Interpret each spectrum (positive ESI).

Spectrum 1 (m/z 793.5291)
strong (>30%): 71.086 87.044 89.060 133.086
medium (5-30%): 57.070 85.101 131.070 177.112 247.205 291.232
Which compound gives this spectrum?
[M+H]+ of C41H76O14; a weak lead is CCCCCCCCCc1ccc(OCCOCCOCCOCCOCCOCCOCCOCCOCCOCCOCCOCCOCCO)cc1 or something close to it. Class: Phenol ethers. Estimated probability 0.52. Retention time: 7.0 min.
Peaks: m/z 57.070 C4H9+; m/z 71.086 C5H11+; m/z 85.101 C6H13+; m/z 87.044 C4H7O2+; m/z 89.060 C4H9O2+; m/z 131.070 C6H11O3+; m/z 177.112 C8H17O4+; m/z 247.205 C17H27O+; m/z 291.232 C19H31O2+
Possible structures for C41H76O14 [M+H]+ (probability): 0.31 CCCCCCCCCc1ccc(OCCOCCOCCOCCOCCOCCOCCOCCOCCOCCOCCOCCOCCO)cc1; 0.05 CCC(C)CCC(CC)c1ccc(OCCOCCOCCOCCOCCOCCOCCOCCOCCOCCOCCOCCOCCO)cc1; 0.03 CCCCCCC(C)(C)c1ccc(OCCOCCOCCOCCOCCOCCOCCOCCOCCOCCOCCOCCOCCO)cc1; 0.61 none of these

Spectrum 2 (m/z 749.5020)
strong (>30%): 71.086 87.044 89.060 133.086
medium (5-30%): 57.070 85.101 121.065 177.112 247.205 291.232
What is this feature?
[M+H]+ of C39H72O13; a weak lead is CCCCCCCCCc1ccc(OCCOCCOCCOCCOCCOCCOCCOCCOCCOCCOCCOCCO)cc1 or something close to it. Estimated probability 0.52. Retention time: 7.0 min.
Peaks: m/z 57.070 C4H9+; m/z 71.086 C5H11+; m/z 85.101 C6H13+; m/z 87.044 C4H7O2+; m/z 89.060 C4H9O2+; m/z 121.065 C8H9O+; m/z 177.112 C8H17O4+; m/z 247.205 C17H27O+; m/z 291.232 C19H31O2+
Possible structures for C39H72O13 [M+H]+ (probability): 0.38 CCCCCCCCCc1ccc(OCCOCCOCCOCCOCCOCCOCCOCCOCCOCCOCCOCCO)cc1; 0.62 none of these

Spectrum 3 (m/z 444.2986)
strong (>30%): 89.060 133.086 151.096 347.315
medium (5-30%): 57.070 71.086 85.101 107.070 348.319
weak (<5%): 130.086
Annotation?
[M+NH4]+ of C20H42O7S; probably 2-[2-(2-tetradecoxyethoxy)ethoxy]ethyl hydrogen sulfate, CCCCCCCCCCCCCCOCCOCCOCCOS(=O)(=O)O or a near isomer. Estimated probability 0.71. Retention time: 7.4 min.
Peaks: m/z 57.070 C4H9+; m/z 71.086 C5H11+; m/z 85.101 C6H13+; m/z 89.060 C4H9O2+; m/z 107.070 C4H11O3+; m/z 151.096 C6H15O4+; m/z 347.315 C20H43O4+ loss of H3NO3S
Possible structures for C20H42O7S [M+NH4]+ (probability): 0.71 2-[2-(2-tetradecoxyethoxy)ethoxy]ethyl hydrogen sulfate, CCCCCCCCCCCCCCOCCOCCOCCOS(=O)(=O)O; 0.29 none of these

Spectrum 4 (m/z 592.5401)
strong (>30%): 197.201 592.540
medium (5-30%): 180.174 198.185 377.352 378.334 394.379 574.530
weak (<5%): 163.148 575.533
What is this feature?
[M+H]+ of C36H69N3O3; best candidate, uncertain: 1,14,27-triazacyclononatriacontane-2,15,28-trione, O=C1CCCCCCCCCCCNC(=O)CCCCCCCCCCCNC(=O)CCCCCCCCCCCN1. Estimated probability 0.54. Retention time: 7.4 min.
Peaks: m/z 163.148 C12H19+; m/z 180.174 C12H22N+; m/z 197.201 C12H25N2+; m/z 198.185 C12H24NO+; m/z 377.352 C24H45N2O+; m/z 394.379 C24H48N3O+ loss of C12H22O2; m/z 574.530 C36H68N3O2+ loss of H2O; m/z 592.540 C36H70N3O3+ precursor
Possible structures for C36H69N3O3 [M+H]+ (probability): 0.54 1,14,27-triazacyclononatriacontane-2,15,28-trione, O=C1CCCCCCCCCCCNC(=O)CCCCCCCCCCCNC(=O)CCCCCCCCCCCN1; 0.46 none of these

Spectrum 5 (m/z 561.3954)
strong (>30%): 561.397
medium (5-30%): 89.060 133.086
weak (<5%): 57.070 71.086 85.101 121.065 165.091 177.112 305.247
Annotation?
By mass alone: 121.065 C8H9O+, 89.060 C4H9O2+, 85.101 C6H13+, 71.086 C5H11+, 57.070 C4H9+. Retention time: 7.4 min.

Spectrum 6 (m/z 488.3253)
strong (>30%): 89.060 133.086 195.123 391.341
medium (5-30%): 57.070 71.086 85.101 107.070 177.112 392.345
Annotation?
[M+NH4]+ of C22H46O8S; probably CCCCCCCCCCCCCCOCCOCCOCCOCCOS(=O)(=O)O or a near isomer. Class: Organic sulfuric acids and derivatives. Estimated probability 0.73. Retention time: 7.4 min.
Peaks: m/z 57.070 C4H9+; m/z 71.086 C5H11+; m/z 85.101 C6H13+; m/z 89.060 C4H9O2+; m/z 107.070 C4H11O3+; m/z 177.112 C8H17O4+; m/z 195.123 C8H19O5+; m/z 391.341 C22H47O5+ loss of H3NO3S
Possible structures for C22H46O8S [M+NH4]+ (probability): 0.73 CCCCCCCCCCCCCCOCCOCCOCCOCCOS(=O)(=O)O; 0.27 none of these

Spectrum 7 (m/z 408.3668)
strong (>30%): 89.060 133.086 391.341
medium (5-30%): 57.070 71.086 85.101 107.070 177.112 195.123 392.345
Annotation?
[M+NH4]+ of C22H46O5; a weak lead is 2-[2-[2-(2-tetradecoxyethoxy)ethoxy]ethoxy]ethanol, CCCCCCCCCCCCCCOCCOCCOCCOCCO or something close to it. Estimated probability 0.69. Retention time: 7.5 min.
Peaks: m/z 57.070 C4H9+; m/z 71.086 C5H11+; m/z 85.101 C6H13+; m/z 107.070 C4H11O3+; m/z 195.123 C8H19O5+; m/z 391.341 C22H47O5+ loss of NH3
Possible structures for C22H46O5 [M+NH4]+ (probability): 0.69 2-[2-[2-(2-tetradecoxyethoxy)ethoxy]ethoxy]ethanol, CCCCCCCCCCCCCCOCCOCCOCCOCCO; 0.31 none of these

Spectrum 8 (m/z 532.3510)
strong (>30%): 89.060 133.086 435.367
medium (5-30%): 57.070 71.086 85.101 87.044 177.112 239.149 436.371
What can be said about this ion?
[M+NH4]+ of C24H50O9S; a weak lead is CCCCCCCCCCCCCCOCCOCCOCCOCCOCCOS(=O)(=O)O or something close to it. Estimated probability 0.68. Retention time: 7.5 min.
Peaks: m/z 57.070 C4H9+; m/z 71.086 C5H11+; m/z 85.101 C6H13+; m/z 87.044 C4H7O2+; m/z 89.060 C4H9O2+; m/z 177.112 C8H17O4+; m/z 239.149 C10H23O6+; m/z 435.367 C24H51O6+ loss of H3NO3S
Possible structures for C24H50O9S [M+NH4]+ (probability): 0.68 CCCCCCCCCCCCCCOCCOCCOCCOCCOCCOS(=O)(=O)O; 0.32 none of these

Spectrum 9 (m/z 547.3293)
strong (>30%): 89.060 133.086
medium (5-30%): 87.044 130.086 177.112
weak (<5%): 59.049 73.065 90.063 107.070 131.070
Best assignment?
[M+H]+ of C24H50O13, probably dodecaethylene glycol, OCCOCCOCCOCCOCCOCCOCCOCCOCCOCCOCCOCCO. Estimated probability 0.83. Retention time: 7.5 min.
Peaks: m/z 87.044 C4H7O2+; m/z 89.060 C4H9O2+ (piece *CCOCCO); m/z 177.112 C8H17O4+ (piece *CCOCCOCCOCCO)
Possible structures for C24H50O13 [M+H]+ (probability): 0.83 dodecaethylene glycol, OCCOCCOCCOCCOCCOCCOCCOCCOCCOCCOCCOCCO; 0.17 none of these

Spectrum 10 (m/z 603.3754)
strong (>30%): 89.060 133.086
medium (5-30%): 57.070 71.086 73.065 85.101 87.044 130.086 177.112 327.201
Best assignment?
[M+H]+ of C28H58O11S; a weak lead is CCCCCCCCCCCCCCOCCOCCOCCOCCOCCOCCOCCOS(=O)(=O)O or something close to it. Estimated probability 0.52. Retention time: 7.6 min.
Peaks: m/z 57.070 C4H9+; m/z 71.086 C5H11+; m/z 73.065 C4H9O+; m/z 85.101 C6H13+; m/z 87.044 C4H7O2+; m/z 89.060 C4H9O2+; m/z 177.112 C8H17O4+; m/z 327.201 C14H31O8+
Possible structures for C28H58O11S [M+H]+ (probability): 0.52 CCCCCCCCCCCCCCOCCOCCOCCOCCOCCOCCOCCOS(=O)(=O)O; 0.48 none of these

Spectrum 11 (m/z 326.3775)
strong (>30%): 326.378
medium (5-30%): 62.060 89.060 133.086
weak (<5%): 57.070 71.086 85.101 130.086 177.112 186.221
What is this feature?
Ion formula C22H48N+; adduct and structure open. Retention time: 7.6 min.

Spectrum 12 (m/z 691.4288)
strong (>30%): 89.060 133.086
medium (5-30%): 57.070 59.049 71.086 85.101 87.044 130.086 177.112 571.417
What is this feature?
Ion formula probably C32H67O13S+. Another ion of the same compound would help confirm this. Estimated probability 0.61. Retention time: 7.6 min.
Peaks: m/z 57.070 C4H9+; m/z 59.049 C3H7O+; m/z 71.086 C5H11+; m/z 85.101 C6H13+; m/z 87.044 C4H7O2+; m/z 89.060 C4H9O2+; m/z 177.112 C8H17O4+

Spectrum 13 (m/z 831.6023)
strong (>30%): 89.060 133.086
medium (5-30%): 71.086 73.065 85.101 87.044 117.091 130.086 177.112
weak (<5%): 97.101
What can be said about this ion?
Ion formula probably C42H87O15+. Estimated probability 0.82. Retention time: 7.9 min.
Peaks: m/z 71.086 C5H11+; m/z 73.065 C4H9O+; m/z 85.101 C6H13+; m/z 87.044 C4H7O2+; m/z 89.060 C4H9O2+; m/z 97.101 C7H13+; m/z 117.091 C6H13O2+; m/z 177.112 C8H17O4+

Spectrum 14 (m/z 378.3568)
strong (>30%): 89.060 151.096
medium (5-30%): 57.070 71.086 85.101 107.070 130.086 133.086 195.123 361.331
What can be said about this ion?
[M+NH4]+ of C21H44O4; a weak lead is 2-[2-(2-pentadecoxyethoxy)ethoxy]ethanol, CCCCCCCCCCCCCCCOCCOCCOCCO or something close to it. Estimated probability 0.63. Retention time: 7.9 min.
Peaks: m/z 57.070 C4H9+; m/z 71.086 C5H11+; m/z 85.101 C6H13+; m/z 107.070 C4H11O3+; m/z 151.096 C6H15O4+; m/z 361.331 C21H45O4+ loss of NH3
Possible structures for C21H44O4 [M+NH4]+ (probability): 0.63 2-[2-(2-pentadecoxyethoxy)ethoxy]ethanol, CCCCCCCCCCCCCCCOCCOCCOCCO; 0.37 none of these

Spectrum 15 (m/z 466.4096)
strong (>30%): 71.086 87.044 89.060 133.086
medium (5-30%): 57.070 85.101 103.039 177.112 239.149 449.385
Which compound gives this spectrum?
[M+NH4]+ of C25H52O6; a weak lead is CCCCCCCCCCCCCCCOCCOCCOCCOCCOCCO or something close to it. Estimated probability 0.53. Retention time: 8.0 min.
Peaks: m/z 57.070 C4H9+; m/z 71.086 C5H11+; m/z 85.101 C6H13+; m/z 87.044 C4H7O2+; m/z 103.039 C4H7O3+; m/z 239.149 C10H23O6+
Possible structures for C25H52O6 [M+NH4]+ (probability): 0.53 CCCCCCCCCCCCCCCOCCOCCOCCOCCOCCO; 0.47 none of these

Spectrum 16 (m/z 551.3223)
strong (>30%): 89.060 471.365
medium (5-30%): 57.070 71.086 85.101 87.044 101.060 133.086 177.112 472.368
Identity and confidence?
Ion formula probably C25H52NaO9S+. Another ion of the same compound would help confirm this. Estimated probability 0.70. Retention time: 8.1 min.
Peaks: m/z 57.070 C4H9+; m/z 71.086 C5H11+; m/z 85.101 C6H13+; m/z 87.044 C4H7O2+; m/z 89.060 C4H9O2+; m/z 101.060 C5H9O2+; m/z 177.112 C8H17O4+; m/z 471.365 C25H52NaO6+ loss of SO3

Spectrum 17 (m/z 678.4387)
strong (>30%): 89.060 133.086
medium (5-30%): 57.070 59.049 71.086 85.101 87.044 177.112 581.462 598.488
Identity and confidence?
Ranked ion formulas (unconfirmed): C32H65NNaO12+ (94% of fragment height). By mass alone: 89.060 C4H9O2+, 87.044 C4H7O2+, 85.101 C6H13+, 71.086 C5H11+, 59.049 C3H7O+, 57.070 C4H9+. Retention time: 8.1 min.

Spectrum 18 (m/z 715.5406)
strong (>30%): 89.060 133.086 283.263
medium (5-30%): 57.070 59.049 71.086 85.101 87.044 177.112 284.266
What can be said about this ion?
By mass alone: 89.060 C4H9O2+, 87.044 C4H7O2+, 85.101 C6H13+, 71.086 C5H11+, 59.049 C3H7O+, 57.070 C4H9+. Retention time: 8.3 min.

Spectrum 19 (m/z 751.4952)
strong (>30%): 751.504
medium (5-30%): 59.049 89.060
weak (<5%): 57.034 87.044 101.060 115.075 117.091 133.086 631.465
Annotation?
Ranked ion formulas (unconfirmed): C37H71N2O13+ (97% of fragment height). By mass alone: 117.091 C6H13O2+, 115.075 C6H11O2+, 101.060 C5H9O2+, 89.060 C4H9O2+, 87.044 C4H7O2+, 59.049 C3H7O+, 57.034 C3H5O+. Retention time: 8.3 min.

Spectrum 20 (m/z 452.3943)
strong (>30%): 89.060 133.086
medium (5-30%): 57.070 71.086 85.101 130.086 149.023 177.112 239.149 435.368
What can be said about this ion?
[M+NH4]+ of C24H50O6; a weak lead is CCCCCCCCCCCCCCOCCOCCOCCOCCOCCO or something close to it. Estimated probability 0.55. Retention time: 8.3 min.
Peaks: m/z 57.070 C4H9+; m/z 71.086 C5H11+; m/z 85.101 C6H13+; m/z 239.149 C10H23O6+; m/z 435.368 C24H51O6+ loss of NH3
Possible structures for C24H50O6 [M+NH4]+ (probability): 0.55 CCCCCCCCCCCCCCOCCOCCOCCOCCOCCO; 0.45 none of these

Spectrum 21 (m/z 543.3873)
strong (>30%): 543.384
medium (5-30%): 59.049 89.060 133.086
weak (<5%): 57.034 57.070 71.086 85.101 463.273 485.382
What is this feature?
C28H56NaO8+; most likely C28H56O8 as [M+Na]+. No structure assigned. This scan alone may not settle the call. Estimated probability 0.83. Retention time: 8.7 min.
Peaks: m/z 57.034 C3H5O+; m/z 57.070 C4H9+; m/z 59.049 C3H7O+; m/z 71.086 C5H11+; m/z 85.101 C6H13+; m/z 543.384 C28H56NaO8+ precursor

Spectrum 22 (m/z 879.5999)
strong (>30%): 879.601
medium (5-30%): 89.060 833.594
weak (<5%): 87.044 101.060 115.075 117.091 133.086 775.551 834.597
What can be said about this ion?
C44H88NaO15+; most likely C44H88O15 as [M+Na]+. No structure assigned. Another ion of the same compound would help confirm this. Estimated probability 0.79. Retention time: 8.9 min.
Peaks: m/z 87.044 C4H7O2+; m/z 89.060 C4H9O2+; m/z 101.060 C5H9O2+; m/z 115.075 C6H11O2+; m/z 117.091 C6H13O2+; m/z 775.551 C40H80NaO12+ loss of C4H8O3; m/z 833.594 C43H86NaO13+ loss of CH2O2; m/z 879.601 C44H88NaO15+ precursor

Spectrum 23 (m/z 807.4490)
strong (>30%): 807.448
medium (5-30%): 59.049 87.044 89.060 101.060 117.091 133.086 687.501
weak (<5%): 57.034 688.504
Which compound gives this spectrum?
By mass alone: 117.091 C6H13O2+, 101.060 C5H9O2+, 89.060 C4H9O2+, 87.044 C4H7O2+, 59.049 C3H7O+, 57.034 C3H5O+. Retention time: 9.0 min.

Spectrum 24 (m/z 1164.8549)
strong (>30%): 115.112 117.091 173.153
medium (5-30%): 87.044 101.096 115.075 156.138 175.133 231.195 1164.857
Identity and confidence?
By mass alone: 173.153 C10H21O2+, 156.138 C9H18NO+, 117.091 C6H13O2+, 115.112 C7H15O+, 115.075 C6H11O2+, 101.096 C6H13O+, 87.044 C4H7O2+. Retention time: 9.8 min.

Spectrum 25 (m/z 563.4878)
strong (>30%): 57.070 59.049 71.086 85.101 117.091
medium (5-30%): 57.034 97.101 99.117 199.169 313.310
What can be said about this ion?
Ion formula probably C32H67O7+. Another ion of the same compound would help confirm this. Estimated probability 0.90. Retention time: 9.9 min.
Peaks: m/z 57.034 C3H5O+; m/z 57.070 C4H9+; m/z 59.049 C3H7O+; m/z 71.086 C5H11+; m/z 85.101 C6H13+; m/z 97.101 C7H13+; m/z 99.117 C7H15+; m/z 117.091 C6H13O2+; m/z 199.169 C12H23O2+; m/z 313.310 C20H41O2+

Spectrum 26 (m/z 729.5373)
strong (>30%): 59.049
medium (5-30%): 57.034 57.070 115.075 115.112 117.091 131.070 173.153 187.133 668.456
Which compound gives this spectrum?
Ranked ion formulas (unconfirmed): C38H73N4O9+ (92% of fragment height). By mass alone: 173.153 C10H21O2+, 131.070 C6H11O3+, 117.091 C6H13O2+, 115.112 C7H15O+, 115.075 C6H11O2+, 59.049 C3H7O+, 57.070 C4H9+, 57.034 C3H5O+. Retention time: 10.1 min.

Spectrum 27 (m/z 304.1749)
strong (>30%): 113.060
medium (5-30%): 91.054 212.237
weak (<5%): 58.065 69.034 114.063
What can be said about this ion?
[M+NH4]+ of C14H22O6; a weak lead is C=C(C)C(=O)OCCOCCOCCOC(=O)C(=C)C or something close to it. Estimated probability 0.52. Retention time: 10.1 min.
Peaks: m/z 91.054 C7H7+; m/z 113.060 C6H9O2+ loss of C8H17NO4
Possible structures for C14H22O6 [M+NH4]+ (probability): 0.44 C=C(C)C(=O)OCCOCCOCCOC(=O)C(=C)C; 0.56 none of these

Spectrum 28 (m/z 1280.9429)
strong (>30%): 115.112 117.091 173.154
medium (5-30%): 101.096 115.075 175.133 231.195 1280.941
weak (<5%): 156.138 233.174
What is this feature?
By mass alone: 173.154 C10H21O2+, 117.091 C6H13O2+, 115.112 C7H15O+, 115.075 C6H11O2+, 101.096 C6H13O+. Retention time: 10.1 min.

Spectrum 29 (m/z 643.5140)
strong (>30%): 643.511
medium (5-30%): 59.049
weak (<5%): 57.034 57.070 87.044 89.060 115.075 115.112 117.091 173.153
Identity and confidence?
Ranked ion formulas (unconfirmed): C37H71O8+ (95% of fragment height). If right, neutral C37H70O8, [M+H]+. Assuming C37H71O8+: assigned ions: 173.153 C10H21O2+, 117.091 C6H13O2+, 115.112 C7H15O+, 115.075 C6H11O2+, 87.044 C4H7O2+, 59.049 C3H7O+, 57.070 C4H9+, 57.034 C3H5O+. Retention time: 10.1 min.

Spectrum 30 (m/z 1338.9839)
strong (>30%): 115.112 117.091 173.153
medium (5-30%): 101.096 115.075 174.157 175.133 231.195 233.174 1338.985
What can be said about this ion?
By mass alone: 173.153 C10H21O2+, 117.091 C6H13O2+, 115.112 C7H15O+, 115.075 C6H11O2+, 101.096 C6H13O+. Retention time: 10.3 min.

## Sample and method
Source given for the study: built environment
MS platform: Q Exactive
Preparation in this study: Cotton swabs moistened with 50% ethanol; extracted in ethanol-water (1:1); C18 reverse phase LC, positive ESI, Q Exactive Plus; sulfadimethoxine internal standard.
Method: C18 positive ESI Q Exactive Plus
Setting: research building
Extract: 50% ethanol
Surface location: elevatorFloor
Material: linoleum surface swab
Data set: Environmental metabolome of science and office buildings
Tags: built environment
Repository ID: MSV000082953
